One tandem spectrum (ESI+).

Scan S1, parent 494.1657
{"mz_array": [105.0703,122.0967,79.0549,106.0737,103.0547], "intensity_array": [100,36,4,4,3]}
Low-mass fragments fit 122.0967 C8H12N+, 105.0703 C8H9+. Collision energy 27.5.

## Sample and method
Study organism: Persicaria chinensis
MS platform: Q Exactive
Title: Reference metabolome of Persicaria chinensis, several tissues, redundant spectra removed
